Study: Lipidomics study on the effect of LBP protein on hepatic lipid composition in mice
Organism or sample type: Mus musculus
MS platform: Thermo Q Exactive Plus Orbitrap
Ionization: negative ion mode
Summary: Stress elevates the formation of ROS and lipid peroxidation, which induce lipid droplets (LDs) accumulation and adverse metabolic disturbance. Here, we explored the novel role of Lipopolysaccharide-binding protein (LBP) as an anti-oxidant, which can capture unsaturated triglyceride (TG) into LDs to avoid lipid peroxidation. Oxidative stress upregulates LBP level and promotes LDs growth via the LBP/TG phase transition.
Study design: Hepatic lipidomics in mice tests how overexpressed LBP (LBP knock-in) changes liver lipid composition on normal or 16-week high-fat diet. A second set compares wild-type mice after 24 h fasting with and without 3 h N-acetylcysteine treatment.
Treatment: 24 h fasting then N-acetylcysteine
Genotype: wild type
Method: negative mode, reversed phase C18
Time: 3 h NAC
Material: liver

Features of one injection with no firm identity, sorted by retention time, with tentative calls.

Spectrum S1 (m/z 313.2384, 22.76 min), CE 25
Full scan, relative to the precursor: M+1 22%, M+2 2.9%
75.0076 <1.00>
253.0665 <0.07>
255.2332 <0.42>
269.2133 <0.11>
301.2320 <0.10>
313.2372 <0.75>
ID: C18H33O4-; most likely C18H34O4 as [M-H]-. No structure assigned.

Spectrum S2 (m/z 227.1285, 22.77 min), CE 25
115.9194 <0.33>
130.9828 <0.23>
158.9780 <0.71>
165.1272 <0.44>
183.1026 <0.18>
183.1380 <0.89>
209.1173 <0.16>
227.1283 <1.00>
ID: A weak lead: FA 12:2;O2, C12H20O4, [M-H]-. The spectrum may be mixed.

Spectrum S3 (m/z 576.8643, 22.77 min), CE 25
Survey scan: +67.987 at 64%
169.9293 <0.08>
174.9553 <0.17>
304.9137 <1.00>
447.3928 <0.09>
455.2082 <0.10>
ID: Likely inorganic or metal-containing ion. Estimated probability 0.65.

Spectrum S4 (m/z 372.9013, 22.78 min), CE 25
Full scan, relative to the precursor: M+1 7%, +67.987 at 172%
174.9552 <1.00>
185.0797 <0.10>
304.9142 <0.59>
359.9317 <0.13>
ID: Likely inorganic or metal-containing ion. Estimated probability 0.65.

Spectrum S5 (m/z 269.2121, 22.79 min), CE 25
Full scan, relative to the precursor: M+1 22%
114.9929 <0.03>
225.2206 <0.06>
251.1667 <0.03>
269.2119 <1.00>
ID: The ion is C16H29O3-. A better scan would help confirm this.

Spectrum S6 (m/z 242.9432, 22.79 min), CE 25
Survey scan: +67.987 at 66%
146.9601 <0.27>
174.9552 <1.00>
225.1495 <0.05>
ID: Likely inorganic or metal-containing ion. A better scan would help confirm this. Estimated probability 0.78.

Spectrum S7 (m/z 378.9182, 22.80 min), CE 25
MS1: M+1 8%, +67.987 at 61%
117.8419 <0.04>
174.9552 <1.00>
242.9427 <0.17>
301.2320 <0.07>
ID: Likely inorganic or metal-containing ion. A better scan would help confirm this. Estimated probability 0.78.

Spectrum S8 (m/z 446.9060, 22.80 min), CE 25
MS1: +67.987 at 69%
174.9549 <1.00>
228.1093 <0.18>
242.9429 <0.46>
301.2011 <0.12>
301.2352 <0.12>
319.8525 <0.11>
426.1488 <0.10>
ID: Likely inorganic or metal-containing ion. A better scan would help confirm this. Estimated probability 0.78.

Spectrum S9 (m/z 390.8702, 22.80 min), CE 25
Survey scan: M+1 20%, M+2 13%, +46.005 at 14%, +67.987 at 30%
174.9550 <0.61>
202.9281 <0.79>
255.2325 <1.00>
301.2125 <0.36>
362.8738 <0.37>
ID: Likely inorganic or metal-containing ion. Estimated probability 0.80.

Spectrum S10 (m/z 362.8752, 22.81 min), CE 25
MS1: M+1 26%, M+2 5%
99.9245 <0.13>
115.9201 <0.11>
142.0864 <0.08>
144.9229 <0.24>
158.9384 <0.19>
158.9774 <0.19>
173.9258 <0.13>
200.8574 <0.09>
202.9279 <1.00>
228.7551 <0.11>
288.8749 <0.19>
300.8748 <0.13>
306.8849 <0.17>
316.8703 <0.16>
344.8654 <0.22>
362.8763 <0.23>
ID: Likely inorganic or metal-containing ion. Estimated probability 0.80.

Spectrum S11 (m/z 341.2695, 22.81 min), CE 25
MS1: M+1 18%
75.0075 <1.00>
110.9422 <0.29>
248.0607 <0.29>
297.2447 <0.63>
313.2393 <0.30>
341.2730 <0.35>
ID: Ion formula probably C20H37O4-. A better scan would help confirm this.

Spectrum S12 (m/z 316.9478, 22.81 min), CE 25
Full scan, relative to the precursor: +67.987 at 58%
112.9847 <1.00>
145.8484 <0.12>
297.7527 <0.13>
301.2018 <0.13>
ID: Likely inorganic or metal-containing ion. Estimated probability 0.65.

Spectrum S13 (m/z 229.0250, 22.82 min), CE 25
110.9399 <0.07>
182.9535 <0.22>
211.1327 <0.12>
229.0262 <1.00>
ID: Likely inorganic or metal-containing ion. A better scan would help confirm this. Estimated probability 0.78. The spectrum may be mixed.

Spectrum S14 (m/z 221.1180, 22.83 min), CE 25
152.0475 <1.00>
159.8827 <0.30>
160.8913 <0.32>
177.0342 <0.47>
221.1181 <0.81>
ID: Ion formula probably C13H17O3-. The spectrum may be mixed.

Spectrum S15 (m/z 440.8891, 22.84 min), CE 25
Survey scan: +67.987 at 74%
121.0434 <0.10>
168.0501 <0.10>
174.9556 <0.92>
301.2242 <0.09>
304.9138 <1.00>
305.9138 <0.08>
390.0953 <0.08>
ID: Likely inorganic or metal-containing ion. Estimated probability 0.65.

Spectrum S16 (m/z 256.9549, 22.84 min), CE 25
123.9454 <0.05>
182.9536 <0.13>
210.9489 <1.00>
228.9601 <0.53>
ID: Likely inorganic or metal-containing ion. Estimated probability 0.80. The spectrum may be mixed.

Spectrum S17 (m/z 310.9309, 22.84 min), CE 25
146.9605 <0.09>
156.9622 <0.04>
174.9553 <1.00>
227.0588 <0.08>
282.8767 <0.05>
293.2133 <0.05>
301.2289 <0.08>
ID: Likely inorganic or metal-containing ion. Estimated probability 0.80. The spectrum may be mixed.

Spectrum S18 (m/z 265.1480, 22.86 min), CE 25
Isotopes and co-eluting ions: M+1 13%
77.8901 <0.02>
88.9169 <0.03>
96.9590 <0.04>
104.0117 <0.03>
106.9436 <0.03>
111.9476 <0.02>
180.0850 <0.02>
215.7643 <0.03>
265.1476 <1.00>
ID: Ion formula probably C12H25O4S-. A better scan would help confirm this.

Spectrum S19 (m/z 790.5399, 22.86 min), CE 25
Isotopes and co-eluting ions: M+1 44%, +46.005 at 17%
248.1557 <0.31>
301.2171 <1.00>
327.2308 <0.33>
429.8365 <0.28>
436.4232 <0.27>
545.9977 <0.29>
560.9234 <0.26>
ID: Likely the lipid PE 40:6 (C45H78NO8P, [M-H]-).
